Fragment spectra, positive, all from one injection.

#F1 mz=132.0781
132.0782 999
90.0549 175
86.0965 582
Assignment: Ion formula C4H10N3O2+; adduct and structure open. Retention time: 0.3 min.

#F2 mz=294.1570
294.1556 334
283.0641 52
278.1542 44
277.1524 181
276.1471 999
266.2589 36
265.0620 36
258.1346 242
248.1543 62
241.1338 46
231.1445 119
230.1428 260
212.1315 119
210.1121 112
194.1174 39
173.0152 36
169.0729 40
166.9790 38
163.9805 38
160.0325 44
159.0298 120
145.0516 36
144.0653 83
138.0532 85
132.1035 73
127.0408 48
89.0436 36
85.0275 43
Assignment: Fragments: 276.1471 C12H22NO6+, 258.1346 C12H20NO5+, 230.1428 C11H20NO4+. Ion formula probably C12H24NO7+. Retention time: 0.4 min.

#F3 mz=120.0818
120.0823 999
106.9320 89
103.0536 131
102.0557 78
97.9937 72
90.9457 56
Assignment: Ion formula C8H10N+; adduct and structure open. This scan alone may not settle the call. Retention time: 0.5 min.

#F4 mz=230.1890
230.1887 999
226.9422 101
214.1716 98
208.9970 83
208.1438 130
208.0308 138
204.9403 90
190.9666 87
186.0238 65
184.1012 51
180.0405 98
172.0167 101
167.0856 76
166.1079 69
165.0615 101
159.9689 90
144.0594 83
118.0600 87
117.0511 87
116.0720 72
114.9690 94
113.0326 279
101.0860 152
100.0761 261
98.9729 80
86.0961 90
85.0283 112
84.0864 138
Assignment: Ion formula probably C11H24N3O2+. This scan alone may not settle the call. Retention time: 0.8 min.

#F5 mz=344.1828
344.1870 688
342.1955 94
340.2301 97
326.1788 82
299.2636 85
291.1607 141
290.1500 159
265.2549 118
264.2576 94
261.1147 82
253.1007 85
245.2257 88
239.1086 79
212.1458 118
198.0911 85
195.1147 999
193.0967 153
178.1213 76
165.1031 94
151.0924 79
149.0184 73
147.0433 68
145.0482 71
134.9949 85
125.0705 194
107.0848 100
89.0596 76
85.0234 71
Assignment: Precursor loses 3 H2O to 290.1500. By mass alone: 89.0596 C4H9O2+. Retention time: 0.9 min.

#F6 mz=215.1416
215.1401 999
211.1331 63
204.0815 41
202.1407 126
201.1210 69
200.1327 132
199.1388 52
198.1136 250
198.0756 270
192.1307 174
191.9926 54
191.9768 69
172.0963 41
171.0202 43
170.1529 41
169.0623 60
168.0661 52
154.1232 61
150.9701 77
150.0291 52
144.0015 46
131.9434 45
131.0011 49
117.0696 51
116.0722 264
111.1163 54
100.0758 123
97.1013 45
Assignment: Ion formula probably C10H19N2O3+. This scan alone may not settle the call. Retention time: 1.5 min.

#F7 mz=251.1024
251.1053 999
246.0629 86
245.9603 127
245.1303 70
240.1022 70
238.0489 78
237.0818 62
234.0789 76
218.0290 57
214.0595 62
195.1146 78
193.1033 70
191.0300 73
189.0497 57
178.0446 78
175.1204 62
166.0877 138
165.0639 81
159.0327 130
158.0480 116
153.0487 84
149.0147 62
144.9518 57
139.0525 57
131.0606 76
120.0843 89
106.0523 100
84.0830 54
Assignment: Ion formula C10H16N2NaO4+; adduct and structure open. This ion alone may not settle the call. Retention time: 1.7 min.

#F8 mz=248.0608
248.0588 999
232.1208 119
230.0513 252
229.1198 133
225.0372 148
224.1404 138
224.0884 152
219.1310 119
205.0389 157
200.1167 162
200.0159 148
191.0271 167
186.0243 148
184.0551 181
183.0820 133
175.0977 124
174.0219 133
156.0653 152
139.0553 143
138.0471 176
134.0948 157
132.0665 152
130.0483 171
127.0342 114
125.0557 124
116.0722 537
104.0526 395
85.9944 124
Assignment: Precursor loses H2O to 230.0513. By mass alone: 116.0722 C5H10NO2+. Retention time: 1.7 min.

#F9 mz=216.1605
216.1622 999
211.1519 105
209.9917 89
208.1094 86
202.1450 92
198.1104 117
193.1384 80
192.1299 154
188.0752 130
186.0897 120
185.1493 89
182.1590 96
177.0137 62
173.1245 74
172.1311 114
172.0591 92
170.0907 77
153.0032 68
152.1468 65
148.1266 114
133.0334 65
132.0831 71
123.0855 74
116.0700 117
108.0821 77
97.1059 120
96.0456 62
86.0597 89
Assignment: Ion formula probably C11H22NO3+. Retention time: 2.3 min.

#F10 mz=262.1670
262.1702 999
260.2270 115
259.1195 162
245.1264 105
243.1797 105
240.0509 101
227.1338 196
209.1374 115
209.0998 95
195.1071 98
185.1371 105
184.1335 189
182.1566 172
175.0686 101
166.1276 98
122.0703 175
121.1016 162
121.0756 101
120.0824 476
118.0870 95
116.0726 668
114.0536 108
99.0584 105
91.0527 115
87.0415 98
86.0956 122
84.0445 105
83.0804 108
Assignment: Ion formula probably C12H24NO5+. This scan alone may not settle the call. Retention time: 2.3 min.

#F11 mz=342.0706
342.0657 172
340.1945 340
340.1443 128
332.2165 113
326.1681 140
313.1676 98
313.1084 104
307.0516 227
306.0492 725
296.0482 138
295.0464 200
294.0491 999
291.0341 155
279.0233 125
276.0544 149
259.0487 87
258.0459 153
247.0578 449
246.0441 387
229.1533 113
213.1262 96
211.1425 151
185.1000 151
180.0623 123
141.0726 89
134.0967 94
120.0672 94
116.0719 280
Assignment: Precursor loses 2 H2O to 306.0492. By mass alone: 116.0719 C5H10NO2+. Retention time: 2.4 min.

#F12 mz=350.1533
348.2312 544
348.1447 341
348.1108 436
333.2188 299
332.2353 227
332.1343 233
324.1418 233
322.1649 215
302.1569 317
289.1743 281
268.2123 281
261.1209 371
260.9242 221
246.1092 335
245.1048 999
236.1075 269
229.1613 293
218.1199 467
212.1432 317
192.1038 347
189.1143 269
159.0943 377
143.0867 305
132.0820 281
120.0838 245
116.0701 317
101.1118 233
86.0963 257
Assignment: By mass alone: 116.0701 C5H10NO2+, 86.0963 C5H12N+. Possible markers: 86.0963 (leucine or isoleucine immonium). Retention time: 2.4 min.

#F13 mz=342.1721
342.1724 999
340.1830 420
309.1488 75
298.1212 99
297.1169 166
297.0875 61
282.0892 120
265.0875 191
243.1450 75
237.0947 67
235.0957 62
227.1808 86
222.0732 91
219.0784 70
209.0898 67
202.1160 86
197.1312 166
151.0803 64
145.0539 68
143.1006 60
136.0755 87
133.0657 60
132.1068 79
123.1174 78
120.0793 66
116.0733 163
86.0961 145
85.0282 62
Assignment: Fragment formulas: 297.1169 C18H17O4+, 265.0875 C17H13O3+. Ion formula probably C20H24NO4+. Retention time: 2.5 min.

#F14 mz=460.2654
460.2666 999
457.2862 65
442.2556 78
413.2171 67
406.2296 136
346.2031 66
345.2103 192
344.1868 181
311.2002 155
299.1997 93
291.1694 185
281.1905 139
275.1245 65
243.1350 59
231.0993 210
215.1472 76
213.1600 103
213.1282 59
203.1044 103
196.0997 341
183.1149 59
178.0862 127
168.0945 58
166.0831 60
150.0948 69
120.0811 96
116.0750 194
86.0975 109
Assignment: Precursor loses H2O to 442.2556. By mass alone: 86.0975 C5H12N+. Possible markers: 86.0975 (leucine or isoleucine immonium). Retention time: 2.5 min.

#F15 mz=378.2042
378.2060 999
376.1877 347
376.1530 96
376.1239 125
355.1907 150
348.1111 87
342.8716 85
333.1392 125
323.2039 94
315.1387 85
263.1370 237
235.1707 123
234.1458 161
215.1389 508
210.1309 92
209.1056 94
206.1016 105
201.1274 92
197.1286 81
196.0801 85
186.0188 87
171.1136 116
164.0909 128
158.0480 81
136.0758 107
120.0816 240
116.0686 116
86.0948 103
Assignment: C19H28N3O5+; most likely C19H27N3O5 as [M+H]+. No structure assigned. This scan alone may not settle the call. Retention time: 2.6 min.
Ranked candidates for C19H27N3O5 [M+H]+: Tyr-Pro-Val, CC(C)C(NC(=O)C1CCCN1C(=O)C(N)Cc1ccc(O)cc1)C(=O)O, p=16%; Tyr-Val-Pro, CC(C)C(NC(=O)C(N)Cc1ccc(O)cc1)C(=O)N1CCCC1C(=O)O, p=10%; Val-Tyr-Pro, CC(C)C(N)C(=O)NC(Cc1ccc(O)cc1)C(=O)N1CCCC1C(=O)O, p=3%; not listed, p=71%

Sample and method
Organism or sample type: Mus musculus
MS platform: maXis
Preparation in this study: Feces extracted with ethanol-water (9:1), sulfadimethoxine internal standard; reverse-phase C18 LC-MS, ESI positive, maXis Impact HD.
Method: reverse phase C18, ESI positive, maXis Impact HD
Antibiotics: none
Extract: ethanol-water (9:1)
Treatment: high-fat diet
Strain: C57Bl/6
Time: 11 months
Material: feces
Health: NASH, HCC, CD8KO
Genotype: Cd8a knockout
Project: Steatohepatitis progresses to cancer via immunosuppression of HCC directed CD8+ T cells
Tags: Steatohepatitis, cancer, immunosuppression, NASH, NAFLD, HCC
